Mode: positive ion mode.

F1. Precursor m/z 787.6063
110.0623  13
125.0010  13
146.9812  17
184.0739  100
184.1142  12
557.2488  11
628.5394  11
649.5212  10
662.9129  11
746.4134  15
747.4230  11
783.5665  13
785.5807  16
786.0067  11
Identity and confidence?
Tentative composition C44H85NO8P+. Likely class: Glycerophospholipids. What was isolated is the M+1 isotope of that ion. Retention time: 712 s.

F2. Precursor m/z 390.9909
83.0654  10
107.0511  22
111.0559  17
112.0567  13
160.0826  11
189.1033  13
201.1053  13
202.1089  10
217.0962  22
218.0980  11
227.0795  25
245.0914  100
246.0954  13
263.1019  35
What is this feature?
Low-mass fragments fit 111.0559 C5H7N2O+. Formula: undetermined. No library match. Retention time: 299 s.

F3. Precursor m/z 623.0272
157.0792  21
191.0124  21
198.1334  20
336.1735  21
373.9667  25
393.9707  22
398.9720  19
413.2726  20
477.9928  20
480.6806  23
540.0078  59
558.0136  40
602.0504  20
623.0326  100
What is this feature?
Formula: undetermined. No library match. Retention time: 220 s.

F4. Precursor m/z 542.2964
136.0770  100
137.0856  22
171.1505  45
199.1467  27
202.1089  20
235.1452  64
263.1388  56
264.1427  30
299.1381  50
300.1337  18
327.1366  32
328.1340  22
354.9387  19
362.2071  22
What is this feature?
Low-mass fragments fit 171.1505 C9H19N2O+, 136.0770 C8H10NO+. Possible markers: 136.0770 (tyrosine immonium). Formula: undetermined. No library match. Retention time: 300 s.

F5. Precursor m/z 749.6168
125.0020  7
129.0547  9 = C6H9O3+
142.0601  7
163.0646  7
184.0737  100 = C5H15NO4P+
204.0861  8
239.2473  7 = C15H31N2+
264.2654  13
298.3617  9
604.5363  13
605.5491  14
606.5499  7
687.6136  8
747.5103  8
What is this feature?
Probably PC O-33:1, C41H82NO7P, as [M+NH4]+. Retention time: 528 s.

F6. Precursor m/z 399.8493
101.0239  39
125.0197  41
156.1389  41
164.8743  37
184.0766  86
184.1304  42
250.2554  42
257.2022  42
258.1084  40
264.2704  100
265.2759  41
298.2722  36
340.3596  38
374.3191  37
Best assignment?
Low-mass fragments fit 101.0239 C4H5O3+. Formula: undetermined. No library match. Retention time: 486 s.

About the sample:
Study organism: Homo sapiens
Mass spectrometer: maXis
Preparation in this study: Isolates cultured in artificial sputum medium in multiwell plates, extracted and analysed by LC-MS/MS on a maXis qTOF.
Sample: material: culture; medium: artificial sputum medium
Data set: CF Strains ASM Media
MassIVE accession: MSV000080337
